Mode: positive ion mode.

Spectrum(spectrum="F1", precursor=593.2726, charge="1+", peakList={82.026: (8, "C2H5NNaO+"), 171.147: 11, 184.073: (26, "C10H11NNaO+"), 185.081: 32, 204.137: 21, 216.976: 8, 230.079: (21, "C11H13NNaO3+"), 250.097: (6, "C15H12N3O+"), 281.103: 6, 282.119: (6, "C14H17N3NaO2+"), 284.110: 6, 288.135: 8, 292.135: 9, 301.135: (12, "C20H17N2O+"), 304.129: 11, 327.109: 34, 339.130: (6, "C17H20N2NaO4+"), 345.157: 25, 345.388: 5, 356.105: (6, "C24H15NNaO+"), 372.167: 13, 373.152: 33, 390.179: 19, 430.513: 13, 443.170: 6, 529.223: 11, 561.246: (100, "C32H34N4NaO4+ loss of CH4O"), 593.266: (6, "precursor")})
Call: Best ion formula, uncertain: C33H38N4NaO5+. Estimated probability 0.51. Eluted at 596 s.

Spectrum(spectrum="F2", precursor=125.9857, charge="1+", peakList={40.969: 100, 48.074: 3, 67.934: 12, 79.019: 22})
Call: Likely inorganic or metal-containing ion. A better scan would help confirm this. Estimated probability 0.69. Eluted at 593 s.

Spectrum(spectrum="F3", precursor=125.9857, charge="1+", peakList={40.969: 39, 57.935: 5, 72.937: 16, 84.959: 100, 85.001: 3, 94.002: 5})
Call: Likely inorganic or metal-containing ion. Estimated probability 0.80. Eluted at 595 s.

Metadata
Species: Aspergillus section Flavi
Acquired on: Agilent Quadrupole Time-of-Flight LC/MS
Preparation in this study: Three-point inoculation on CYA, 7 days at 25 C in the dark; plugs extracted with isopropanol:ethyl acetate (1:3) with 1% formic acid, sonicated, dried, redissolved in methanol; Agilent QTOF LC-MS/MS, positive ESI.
Sample: extract: isopropanol:ethyl acetate (1:3) with 1% formic acid; medium: Czapek yeast agar (CYA); material: agar culture plugs; time: 7 days
Study: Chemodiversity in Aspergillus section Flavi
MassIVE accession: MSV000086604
